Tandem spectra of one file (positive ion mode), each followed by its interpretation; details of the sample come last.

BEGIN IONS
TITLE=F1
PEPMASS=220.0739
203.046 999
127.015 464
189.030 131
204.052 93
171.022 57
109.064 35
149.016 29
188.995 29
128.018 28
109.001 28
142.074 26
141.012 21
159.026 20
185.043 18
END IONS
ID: Ranked ion formulas (unconfirmed): C7H14N3O3S+ (score 0.78, explains 64%). If right, neutral C7H13N3O3S, [M+H]+. Under C7H14N3O3S+: fragment formulas: 203.046 C7H11N2O3S+, 171.022 C6H7N2O2S+. Precursor loses NH3 to 203.046. Retention 3.8 min.

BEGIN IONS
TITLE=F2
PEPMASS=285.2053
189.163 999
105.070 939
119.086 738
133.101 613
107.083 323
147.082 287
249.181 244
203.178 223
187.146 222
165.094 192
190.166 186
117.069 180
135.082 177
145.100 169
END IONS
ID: Ion formula probably C16H29O4+. Retention 3.9 min.
Assigned peaks: 105.070 = C8H9+ | 117.069 = C9H9+ | 119.086 = C9H11+ | 133.101 = C10H13+ | 145.100 = C11H13+ | 187.146 = C14H19+ loss of C2H10O4 | 189.163 = C14H21+ loss of C2H8O4 | 203.178 = C15H23+ loss of CH6O4

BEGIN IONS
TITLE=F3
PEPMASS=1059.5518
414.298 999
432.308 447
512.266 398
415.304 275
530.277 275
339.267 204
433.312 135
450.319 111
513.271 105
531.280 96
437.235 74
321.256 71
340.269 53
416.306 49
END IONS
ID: Ion formula probably C52H87N2O16S2+. Likely class: Steroids and steroid derivatives. Retention 4.3 min.
Assigned peaks: 339.267 = C24H35O+ | 414.298 = C26H40NO3+ | 432.308 = C26H42NO4+

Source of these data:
Source given for the study: animalia
Instrument: maXis
Preparation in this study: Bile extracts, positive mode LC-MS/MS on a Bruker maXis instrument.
Method: positive mode LC-MS/MS, maXis
Material: bile
Study: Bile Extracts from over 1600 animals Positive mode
